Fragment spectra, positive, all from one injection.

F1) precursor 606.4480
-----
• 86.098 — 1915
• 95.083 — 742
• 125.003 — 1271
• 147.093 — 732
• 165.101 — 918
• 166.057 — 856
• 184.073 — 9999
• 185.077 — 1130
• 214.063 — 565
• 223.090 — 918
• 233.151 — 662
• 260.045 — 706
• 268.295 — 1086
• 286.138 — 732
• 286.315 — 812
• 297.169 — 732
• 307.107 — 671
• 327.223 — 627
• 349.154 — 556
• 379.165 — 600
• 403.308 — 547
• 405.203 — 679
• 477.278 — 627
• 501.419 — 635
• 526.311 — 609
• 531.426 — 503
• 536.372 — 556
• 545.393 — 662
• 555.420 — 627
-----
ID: Likely the lipid PC O-24:1 (C32H64NO7P, [M+H]+). (p = 0.79). RT 547 s.
Peaks:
  536.372: C27H55NO7P+ loss of C5H10
  214.063: C9H13NO3P+

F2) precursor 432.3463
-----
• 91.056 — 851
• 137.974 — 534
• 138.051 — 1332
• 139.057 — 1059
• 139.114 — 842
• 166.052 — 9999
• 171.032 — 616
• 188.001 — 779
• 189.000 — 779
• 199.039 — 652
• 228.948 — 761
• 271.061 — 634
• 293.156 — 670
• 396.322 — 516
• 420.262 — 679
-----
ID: Best ion formula, uncertain: C27H46NO3+. Some main peaks are unassigned, so the spectrum may be mixed. RT 567 s.

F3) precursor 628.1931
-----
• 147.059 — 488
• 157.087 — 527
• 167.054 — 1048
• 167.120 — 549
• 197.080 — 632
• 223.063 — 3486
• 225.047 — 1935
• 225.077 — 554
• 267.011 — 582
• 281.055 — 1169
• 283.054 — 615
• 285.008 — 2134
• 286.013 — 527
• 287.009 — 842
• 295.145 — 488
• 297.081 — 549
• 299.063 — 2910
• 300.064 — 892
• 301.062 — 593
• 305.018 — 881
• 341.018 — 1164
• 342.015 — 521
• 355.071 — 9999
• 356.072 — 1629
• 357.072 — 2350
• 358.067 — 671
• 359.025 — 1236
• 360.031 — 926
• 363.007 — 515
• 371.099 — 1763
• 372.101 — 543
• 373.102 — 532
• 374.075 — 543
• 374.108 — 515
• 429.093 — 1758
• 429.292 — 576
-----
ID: Likely siloxane background ion. (p = 0.95). RT 571 s.

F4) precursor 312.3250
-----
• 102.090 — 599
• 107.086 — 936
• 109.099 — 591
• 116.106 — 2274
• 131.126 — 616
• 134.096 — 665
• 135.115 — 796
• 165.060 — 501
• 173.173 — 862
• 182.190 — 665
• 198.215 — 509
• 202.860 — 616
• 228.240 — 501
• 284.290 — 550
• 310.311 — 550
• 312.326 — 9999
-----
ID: Best ion formula, uncertain: C20H42NO+. RT 574 s.

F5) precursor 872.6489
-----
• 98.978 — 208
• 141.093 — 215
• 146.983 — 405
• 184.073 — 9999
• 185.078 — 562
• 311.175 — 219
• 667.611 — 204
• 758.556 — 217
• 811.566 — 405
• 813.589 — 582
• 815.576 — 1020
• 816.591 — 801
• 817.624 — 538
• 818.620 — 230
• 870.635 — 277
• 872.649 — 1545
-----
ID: Best ion formula, uncertain: C52H91NO7P+. This scan alone may not settle the call. (p = 0.73). RT 547 s.
Peaks:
  872.649: C52H91NO7P+ precursor
  816.591: C48H83NO7P+ loss of C4H8

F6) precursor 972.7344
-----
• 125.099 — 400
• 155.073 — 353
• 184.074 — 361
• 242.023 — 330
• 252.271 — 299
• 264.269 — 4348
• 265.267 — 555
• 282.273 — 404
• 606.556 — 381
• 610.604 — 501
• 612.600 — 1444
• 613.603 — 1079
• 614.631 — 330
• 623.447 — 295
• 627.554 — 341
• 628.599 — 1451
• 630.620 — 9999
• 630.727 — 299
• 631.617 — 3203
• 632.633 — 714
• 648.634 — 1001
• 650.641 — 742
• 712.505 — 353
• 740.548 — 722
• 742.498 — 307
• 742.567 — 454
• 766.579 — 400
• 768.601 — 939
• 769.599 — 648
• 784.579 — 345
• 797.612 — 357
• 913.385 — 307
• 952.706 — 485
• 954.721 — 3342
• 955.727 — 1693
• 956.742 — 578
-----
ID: Composition C54H102NO13+; not identified further. RT 546 s.

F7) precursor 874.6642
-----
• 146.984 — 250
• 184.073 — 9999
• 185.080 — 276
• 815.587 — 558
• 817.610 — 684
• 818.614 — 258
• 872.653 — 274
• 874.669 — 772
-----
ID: Best ion formula, uncertain: C52H93NO7P+. This scan alone may not settle the call. (p = 0.70). RT 546 s.
Peaks:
  874.669: C52H93NO7P+ precursor
  817.610: C49H86O7P+ loss of C3H7N

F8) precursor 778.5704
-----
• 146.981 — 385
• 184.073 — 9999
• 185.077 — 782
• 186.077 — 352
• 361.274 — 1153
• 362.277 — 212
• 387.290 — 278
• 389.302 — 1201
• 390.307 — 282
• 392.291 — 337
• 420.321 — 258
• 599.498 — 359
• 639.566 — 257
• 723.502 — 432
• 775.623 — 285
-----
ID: Likely formula C45H80NO7P ([M+H]+, ion C45H81NO7P+). (p = 0.75). RT 572 s.
Peaks:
  361.274: C23H37O3+

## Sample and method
Organism: Homo sapiens
Instrument: maXis
Material: sputum
Method: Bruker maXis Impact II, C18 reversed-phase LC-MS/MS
Extract: ethyl acetate and methanol
Clinical group: cystic fibrosis
Data set: Longitudinal CF Sputum Samples
